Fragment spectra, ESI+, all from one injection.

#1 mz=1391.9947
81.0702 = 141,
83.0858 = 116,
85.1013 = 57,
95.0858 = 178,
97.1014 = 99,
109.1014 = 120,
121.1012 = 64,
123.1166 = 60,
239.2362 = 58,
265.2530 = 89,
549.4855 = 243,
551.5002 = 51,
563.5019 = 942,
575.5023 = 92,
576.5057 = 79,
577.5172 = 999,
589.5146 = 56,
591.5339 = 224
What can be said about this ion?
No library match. Formula: undetermined. Small ions: 123.1166 C9H15+, 121.1012 C9H13+, 109.1014 C8H13+, 97.1014 C7H13+, 95.0858 C7H11+, 85.1013 C6H13+, 83.0858 C6H11+, 81.0702 C6H9+. Retention time: 17.0 min. Collision energy 25.

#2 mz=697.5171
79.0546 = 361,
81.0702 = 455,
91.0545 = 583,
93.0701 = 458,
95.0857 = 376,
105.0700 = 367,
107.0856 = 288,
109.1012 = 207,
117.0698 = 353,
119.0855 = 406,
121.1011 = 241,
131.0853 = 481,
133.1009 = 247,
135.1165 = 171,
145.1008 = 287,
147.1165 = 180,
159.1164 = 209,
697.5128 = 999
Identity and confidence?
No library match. Candidate ion formulas, none certain: C47H69O4+ 0.75. Top candidate: [M+H]+ of C47H68O4. If C47H69O4+: peaks explained: 159.1164 C12H15+, 147.1165 C11H15+, 145.1008 C11H13+, 135.1165 C10H15+, 133.1009 C10H13+, 131.0853 C10H11+, 121.1011 C9H13+, 119.0855 C9H11+, 117.0698 C9H9+, 109.1012 C8H13+, 107.0856 C8H11+, 105.0700 C8H9+, 95.0857 C7H11+, 93.0701 C7H9+, 91.0545 C7H7+, 81.0702 C6H9+, 79.0546 C6H7+. Retention time: 17.0 min. Collision energy 25.

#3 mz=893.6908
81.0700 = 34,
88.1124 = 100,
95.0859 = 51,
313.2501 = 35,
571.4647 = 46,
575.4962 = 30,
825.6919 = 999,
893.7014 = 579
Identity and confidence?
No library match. Formula: undetermined. Small ions: 95.0859 C7H11+, 88.1124 C5H14N+. Retention time: 17.0 min. Collision energy 25.

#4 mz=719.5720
184.0730 = 33,
351.2285 = 503 (C22H32NaO2+),
369.3507 = 17,
719.5716 = 999 (precursor)
Annotation?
Likely the lipid CE 22:6 (C49H76O2, [M+Na]+). Estimated probability 0.78. Retention time: 17.0 min. Collision energy 25.

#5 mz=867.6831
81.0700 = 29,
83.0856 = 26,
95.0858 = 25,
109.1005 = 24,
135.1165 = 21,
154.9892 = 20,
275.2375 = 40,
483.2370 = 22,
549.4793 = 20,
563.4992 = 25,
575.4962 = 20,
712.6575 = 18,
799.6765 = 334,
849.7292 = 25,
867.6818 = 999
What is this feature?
Ion formula probably C53H96KO6+. This ion alone may not settle the call. Retention time: 16.9 min. Collision energy 25.

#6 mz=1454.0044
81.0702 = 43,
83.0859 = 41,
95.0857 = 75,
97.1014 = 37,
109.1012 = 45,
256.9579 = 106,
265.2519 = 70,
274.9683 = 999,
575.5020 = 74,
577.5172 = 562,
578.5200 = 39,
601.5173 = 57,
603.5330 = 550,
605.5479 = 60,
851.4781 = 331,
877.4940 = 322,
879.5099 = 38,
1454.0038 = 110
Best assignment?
Ion formula C79H148NaO17P2+; adduct and structure open. This ion alone may not settle the call. Some main peaks are unassigned, so the spectrum may be mixed. Retention time: 17.0 min. Collision energy 25.

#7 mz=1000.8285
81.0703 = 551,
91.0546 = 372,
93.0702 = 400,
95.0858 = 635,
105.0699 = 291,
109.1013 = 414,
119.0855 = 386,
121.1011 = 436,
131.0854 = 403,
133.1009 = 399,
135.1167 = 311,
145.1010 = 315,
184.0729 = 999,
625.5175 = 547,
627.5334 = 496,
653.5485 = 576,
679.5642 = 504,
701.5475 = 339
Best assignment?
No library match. Formula: undetermined. Small ions: 145.1010 C11H13+, 135.1167 C10H15+, 133.1009 C10H13+, 131.0854 C10H11+, 121.1011 C9H13+, 119.0855 C9H11+, 109.1013 C8H13+, 105.0699 C8H9+, 95.0858 C7H11+, 93.0702 C7H9+, 91.0546 C7H7+, 81.0703 C6H9+. Retention time: 17.0 min. Collision energy 25.

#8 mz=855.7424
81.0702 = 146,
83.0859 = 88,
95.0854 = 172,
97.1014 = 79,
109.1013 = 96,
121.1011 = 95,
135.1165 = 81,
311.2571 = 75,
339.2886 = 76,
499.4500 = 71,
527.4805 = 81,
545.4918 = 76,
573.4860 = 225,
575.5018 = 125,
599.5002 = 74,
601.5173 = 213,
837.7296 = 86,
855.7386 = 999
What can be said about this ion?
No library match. Formula: undetermined. Small ions: 135.1165 C10H15+, 121.1011 C9H13+, 109.1013 C8H13+, 97.1014 C7H13+, 95.0854 C7H11+, 83.0859 C6H11+, 81.0702 C6H9+. Retention time: 17.0 min. Collision energy 25.

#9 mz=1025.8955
86.0968 = 43 (C5H12N+),
184.0728 = 999 (C5H15NO4P+)
Identity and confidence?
Tentatively CCCCCCCCCCCCC=CC(OC(=O)CCCCCCCCCCCCCCCCCCCCC)C(COP(=O)(O)OCC[N+](C)(C)C)NC(=O)CCCCCCCCCCCCCCCC or a related isomer (C61H121N2O7P, [M+H]+). Likely class: Organonitrogen compounds. Estimated probability 0.51. Retention time: 17.0 min. Collision energy 25.

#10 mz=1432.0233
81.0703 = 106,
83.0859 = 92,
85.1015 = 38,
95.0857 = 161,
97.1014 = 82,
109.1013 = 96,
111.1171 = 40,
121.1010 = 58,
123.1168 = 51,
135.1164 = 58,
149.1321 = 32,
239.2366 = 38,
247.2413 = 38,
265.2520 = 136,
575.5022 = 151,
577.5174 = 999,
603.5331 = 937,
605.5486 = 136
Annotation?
Ion formula C79H149O17P2+; adduct and structure open. Some main peaks are unassigned, so the spectrum may be mixed. Retention time: 17.1 min. Collision energy 25.

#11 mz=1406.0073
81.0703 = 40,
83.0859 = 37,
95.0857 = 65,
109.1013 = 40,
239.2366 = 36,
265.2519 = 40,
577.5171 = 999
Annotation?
Ion formula C77H147O17P2+; adduct and structure open. Some main peaks are unassigned, so the spectrum may be mixed. Retention time: 17.0 min. Collision energy 25.

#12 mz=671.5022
79.0546 = 439 (C6H7+),
81.0702 = 402 (C6H9+),
91.0545 = 684 (C7H7+),
93.0701 = 494 (C7H9+),
95.0858 = 395 (C7H11+),
105.0700 = 422 (C8H9+),
107.0856 = 277 (C8H11+),
117.0699 = 329 (C9H9+),
119.0855 = 520 (C9H11+),
121.1010 = 229 (C9H13+),
131.0854 = 386 (C10H11+),
133.1010 = 365 (C10H13+),
145.1009 = 254 (C11H13+),
147.1165 = 169 (C11H15+),
159.1165 = 169 (C12H15+),
203.1789 = 261 (C15H23+),
385.2726 = 633 (C25H37O3+),
671.5011 = 999 (precursor)
Which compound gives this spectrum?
Ion formula probably C45H67O4+. Retention time: 17.0 min. Collision energy 25.

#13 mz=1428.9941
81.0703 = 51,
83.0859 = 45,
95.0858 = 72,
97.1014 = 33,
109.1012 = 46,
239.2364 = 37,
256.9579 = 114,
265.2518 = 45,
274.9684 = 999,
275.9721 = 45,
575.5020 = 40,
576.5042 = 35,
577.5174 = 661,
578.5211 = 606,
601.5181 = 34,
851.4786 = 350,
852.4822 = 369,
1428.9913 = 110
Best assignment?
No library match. Formula: undetermined. Small ions: 95.0858 C7H11+, 81.0703 C6H9+. Retention time: 17.0 min. Collision energy 25.

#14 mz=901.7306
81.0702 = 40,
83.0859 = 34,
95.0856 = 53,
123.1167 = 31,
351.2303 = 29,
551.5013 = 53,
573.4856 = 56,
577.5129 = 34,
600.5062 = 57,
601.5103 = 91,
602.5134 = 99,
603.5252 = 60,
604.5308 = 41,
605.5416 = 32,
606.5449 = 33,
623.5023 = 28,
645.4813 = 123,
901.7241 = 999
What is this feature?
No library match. Formula: undetermined. Small ions: 123.1167 C9H15+, 95.0856 C7H11+, 83.0859 C6H11+, 81.0702 C6H9+. The spectrum may be mixed. Retention time: 17.0 min. Collision energy 25.

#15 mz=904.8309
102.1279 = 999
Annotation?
Ion formula probably C57H110NO6+. Estimated probability 0.86. Retention time: 16.9 min. Collision energy 25.

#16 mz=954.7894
79.0546 = 168 (C6H7+),
81.0703 = 226 (C6H9+),
85.1015 = 713 (C6H13+),
91.0546 = 257 (C7H7+),
93.0702 = 215 (C7H9+),
95.0857 = 195 (C7H11+),
105.0700 = 158 (C8H9+),
107.0855 = 129 (C8H11+),
117.0698 = 176 (C9H9+),
119.0855 = 204 (C9H11+),
121.1011 = 151 (C9H13+),
131.0853 = 229 (C10H11+),
133.1008 = 131 (C10H13+),
145.1010 = 146 (C11H13+),
385.2719 = 120,
609.5226 = 990 (C41H69O3+),
671.5008 = 308,
697.5172 = 999 (C47H69O4+)
Which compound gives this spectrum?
Ion formula probably C63H104NO5+. Retention time: 17.0 min. Collision energy 25.

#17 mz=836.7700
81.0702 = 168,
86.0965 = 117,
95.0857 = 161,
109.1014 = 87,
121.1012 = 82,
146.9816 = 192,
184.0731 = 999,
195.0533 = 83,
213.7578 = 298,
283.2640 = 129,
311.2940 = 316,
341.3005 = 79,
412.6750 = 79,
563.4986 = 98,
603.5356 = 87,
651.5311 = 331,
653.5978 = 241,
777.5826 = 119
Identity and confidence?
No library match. Formula: undetermined. Small ions: 121.1012 C9H13+, 109.1014 C8H13+, 95.0857 C7H11+, 86.0965 C5H12N+, 81.0702 C6H9+. Retention time: 16.9 min. Collision energy 25.

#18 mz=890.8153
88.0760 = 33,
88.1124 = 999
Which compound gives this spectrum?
Ion formula probably C56H108NO6+. Likely class: Glycerolipids. Estimated probability 0.84. Retention time: 16.9 min. Collision energy 25.

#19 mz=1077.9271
86.0967 = 41 (C5H12N+),
184.0728 = 999 (C5H15NO4P+)
Which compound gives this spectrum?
Ion formula probably C65H126N2O7P+. Estimated probability 0.64. Retention time: 17.0 min. Collision energy 25.

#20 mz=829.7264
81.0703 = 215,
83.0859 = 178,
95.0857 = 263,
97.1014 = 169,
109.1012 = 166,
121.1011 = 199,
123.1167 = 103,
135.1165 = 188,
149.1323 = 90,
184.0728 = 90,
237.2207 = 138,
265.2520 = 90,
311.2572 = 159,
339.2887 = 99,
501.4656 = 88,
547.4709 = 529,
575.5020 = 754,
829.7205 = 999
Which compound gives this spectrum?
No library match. Formula: undetermined. Small ions: 149.1323 C11H17+, 135.1165 C10H15+, 123.1167 C9H15+, 121.1011 C9H13+, 109.1012 C8H13+, 97.1014 C7H13+, 95.0857 C7H11+, 83.0859 C6H11+, 81.0703 C6H9+. Retention time: 16.9 min. Collision energy 25.

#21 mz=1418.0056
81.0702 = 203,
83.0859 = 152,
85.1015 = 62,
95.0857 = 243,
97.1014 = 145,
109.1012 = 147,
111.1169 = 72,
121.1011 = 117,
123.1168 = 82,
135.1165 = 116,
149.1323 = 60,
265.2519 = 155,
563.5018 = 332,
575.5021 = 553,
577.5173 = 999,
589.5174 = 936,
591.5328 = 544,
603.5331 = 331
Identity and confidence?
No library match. Formula: undetermined. Small ions: 149.1323 C11H17+, 135.1165 C10H15+, 123.1168 C9H15+, 121.1011 C9H13+, 111.1169 C8H15+, 109.1012 C8H13+, 97.1014 C7H13+, 95.0857 C7H11+, 85.1015 C6H13+, 83.0859 C6H11+, 81.0702 C6H9+. Retention time: 17.0 min. Collision energy 25.

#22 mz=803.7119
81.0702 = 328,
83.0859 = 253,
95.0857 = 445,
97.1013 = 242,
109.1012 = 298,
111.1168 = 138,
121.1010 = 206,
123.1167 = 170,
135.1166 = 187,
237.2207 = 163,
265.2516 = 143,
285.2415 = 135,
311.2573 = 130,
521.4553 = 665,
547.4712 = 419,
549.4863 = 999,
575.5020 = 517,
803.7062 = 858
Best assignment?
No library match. Formula: undetermined. Small ions: 135.1166 C10H15+, 123.1167 C9H15+, 121.1010 C9H13+, 111.1168 C8H15+, 109.1012 C8H13+, 97.1013 C7H13+, 95.0857 C7H11+, 83.0859 C6H11+, 81.0702 C6H9+. Retention time: 16.9 min. Collision energy 25.

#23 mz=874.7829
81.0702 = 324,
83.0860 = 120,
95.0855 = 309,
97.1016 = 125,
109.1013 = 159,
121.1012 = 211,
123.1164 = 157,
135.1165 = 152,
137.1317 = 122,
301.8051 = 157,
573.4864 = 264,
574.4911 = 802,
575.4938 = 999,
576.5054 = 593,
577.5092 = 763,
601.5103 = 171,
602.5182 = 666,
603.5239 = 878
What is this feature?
Ion formula C55H104NO6+; adduct and structure open. Retention time: 17.0 min. Collision energy 25.

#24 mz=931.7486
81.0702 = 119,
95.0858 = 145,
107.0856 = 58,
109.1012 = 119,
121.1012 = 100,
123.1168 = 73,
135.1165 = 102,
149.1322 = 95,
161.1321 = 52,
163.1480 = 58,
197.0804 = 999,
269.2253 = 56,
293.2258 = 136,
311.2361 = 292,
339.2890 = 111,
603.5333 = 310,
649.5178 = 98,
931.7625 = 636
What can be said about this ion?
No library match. Formula: undetermined. Small ions: 163.1480 C12H19+, 161.1321 C12H17+, 149.1322 C11H17+, 135.1165 C10H15+, 123.1168 C9H15+, 121.1012 C9H13+, 109.1012 C8H13+, 107.0856 C8H11+, 95.0858 C7H11+, 81.0702 C6H9+. Retention time: 17.1 min. Collision energy 25.

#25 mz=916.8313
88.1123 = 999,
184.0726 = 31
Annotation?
Ion formula probably C58H110NO6+. Estimated probability 0.64. Retention time: 16.9 min. Collision energy 25.

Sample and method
Organism: Homo sapiens
Instrument: ABI Sciex 6600 TripleTOF
Genotype: wild type
Material: Cultured cells
Strain: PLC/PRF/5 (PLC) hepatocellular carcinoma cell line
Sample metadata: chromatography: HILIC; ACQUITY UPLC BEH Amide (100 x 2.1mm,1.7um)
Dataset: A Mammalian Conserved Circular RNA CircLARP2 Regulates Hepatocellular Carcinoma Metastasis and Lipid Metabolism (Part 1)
